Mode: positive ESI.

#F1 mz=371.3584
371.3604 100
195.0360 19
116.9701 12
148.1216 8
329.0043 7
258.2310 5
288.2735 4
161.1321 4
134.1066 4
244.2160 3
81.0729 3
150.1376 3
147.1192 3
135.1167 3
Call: Small ions: 135.1167 C10H15+. Retention time: 6.0 min.

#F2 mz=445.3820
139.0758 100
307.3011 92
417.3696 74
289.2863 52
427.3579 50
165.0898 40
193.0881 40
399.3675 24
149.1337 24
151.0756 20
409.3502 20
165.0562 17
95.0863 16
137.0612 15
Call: Small ions: 149.1337 C11H17+, 95.0863 C7H11+. Retention time: 5.9 min.

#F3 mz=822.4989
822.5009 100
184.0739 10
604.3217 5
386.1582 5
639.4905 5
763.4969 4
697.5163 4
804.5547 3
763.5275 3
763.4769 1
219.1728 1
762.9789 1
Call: Ion formula probably C46H74NNaO8P+. Another ion of the same compound would help confirm this. Retention time: 5.1 min.
Peak formulas, by exact mass: 219.1728 C13H24NaO+ | 604.3217 C34H48NNaO5P+ | 822.5009 C46H74NNaO8P+ precursor

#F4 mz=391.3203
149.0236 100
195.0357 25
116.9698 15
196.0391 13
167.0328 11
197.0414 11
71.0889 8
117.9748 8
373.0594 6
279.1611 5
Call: Ion formula probably C25H43O3+. This spectrum alone may not be enough to confirm it. Retention time: 4.9 min.

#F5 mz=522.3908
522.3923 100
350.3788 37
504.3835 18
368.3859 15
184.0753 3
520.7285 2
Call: Tentatively the lipid LPE O-22:1 (C27H56NO6P, [M+H]+). Retention time: 4.7 min.
Peak formulas, by exact mass: 350.3788 C24H48N+ | 504.3835 C27H55NO5P+ (loss of H2O) | 522.3923 C27H57NO6P+ precursor

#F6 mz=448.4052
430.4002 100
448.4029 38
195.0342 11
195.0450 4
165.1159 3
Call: Ion formula probably C29H52NO2+. What was isolated is the M+2 isotope of that ion. Retention time: 5.0 min.

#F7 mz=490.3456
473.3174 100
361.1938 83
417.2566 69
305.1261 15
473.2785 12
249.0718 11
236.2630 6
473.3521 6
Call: Ion formula probably C29H49NO3P+. Retention time: 4.6 min.
Structure candidates for C29H45O3P [M+NH4]+, most likely first: bis(2,4-ditert-butylphenyl) methyl phosphite, COP(Oc1ccc(C(C)(C)C)cc1C(C)(C)C)Oc1ccc(C(C)(C)C)cc1C(C)(C)C 30% | CC(C)(C)c1ccc(OP(C)(=O)Oc2ccc(C(C)(C)C)cc2C(C)(C)C)c(C(C)(C)C)c1 11% | none of these 59%
Peak formulas, by exact mass: 361.1938 C21H30O3P+ | 417.2566 C25H38O3P+ (loss of C4H11N) | 473.3174 C29H46O3P+ (loss of NH3)

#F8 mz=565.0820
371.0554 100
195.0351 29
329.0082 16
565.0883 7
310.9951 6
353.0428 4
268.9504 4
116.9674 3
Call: Tentative formulas, best first: C27H22N2O8PS+ (score 0.13, explains 93%); C16H27N2O16P2+ (score 0.09, explains 90%). Retention time: 5.4 min.

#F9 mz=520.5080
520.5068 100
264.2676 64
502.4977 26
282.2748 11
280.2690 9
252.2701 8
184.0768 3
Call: Ion formula C34H66NO2+; adduct and structure open. This scan alone may not settle the call. Retention time: 5.9 min.

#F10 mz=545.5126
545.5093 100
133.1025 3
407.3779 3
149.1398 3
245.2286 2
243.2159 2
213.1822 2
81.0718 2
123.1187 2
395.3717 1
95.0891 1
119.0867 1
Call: Small ions: 149.1398 C5H17N4O+, 133.1025 C10H13+, 119.0867 C9H11+. Retention time: 5.1 min.

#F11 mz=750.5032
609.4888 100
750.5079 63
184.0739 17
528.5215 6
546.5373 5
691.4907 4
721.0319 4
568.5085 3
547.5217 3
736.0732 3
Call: Ion formula probably C42H73NO8P+. Likely class: Glycerophospholipids. This scan alone may not settle the call. Retention time: 5.9 min.
Peak formulas, by exact mass: 184.0739 C5H15NO4P+ | 609.4888 C40H65O4+ | 750.5079 C42H73NO8P+ precursor

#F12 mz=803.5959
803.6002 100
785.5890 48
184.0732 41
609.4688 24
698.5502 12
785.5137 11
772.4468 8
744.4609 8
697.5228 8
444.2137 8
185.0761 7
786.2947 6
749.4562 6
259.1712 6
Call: Ion formula probably C44H85NO9P+. What was isolated is the M+1 isotope of that ion. Retention time: 5.1 min.

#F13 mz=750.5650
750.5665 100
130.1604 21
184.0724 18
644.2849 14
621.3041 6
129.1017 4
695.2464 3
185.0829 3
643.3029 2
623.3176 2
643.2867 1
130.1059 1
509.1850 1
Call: Tentatively the lipid PS O-34:0 (C40H80NO9P, [M+H]+). Retention time: 4.7 min.
Peak formulas, by exact mass: 130.1604 C8H20N+ | 184.0724 C9H12O4+• | 185.0829 C12H11NO+• | 750.5665 C40H81NO9P+ precursor

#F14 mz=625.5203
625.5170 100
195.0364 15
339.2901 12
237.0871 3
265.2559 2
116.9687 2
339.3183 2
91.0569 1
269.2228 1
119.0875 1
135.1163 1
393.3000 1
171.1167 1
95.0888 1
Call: Small ions: 171.1167 C13H15+. Retention time: 5.4 min.

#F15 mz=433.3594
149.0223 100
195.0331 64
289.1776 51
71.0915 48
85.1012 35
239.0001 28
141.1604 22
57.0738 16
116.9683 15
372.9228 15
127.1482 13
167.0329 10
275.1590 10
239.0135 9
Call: Small ions: 127.1482 C9H19+, 85.1012 C6H13+. Retention time: 5.0 min.

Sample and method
Species named by the depositors: Homo sapiens/Rattus norvegicus
Method: QTOF positive mode
Dataset: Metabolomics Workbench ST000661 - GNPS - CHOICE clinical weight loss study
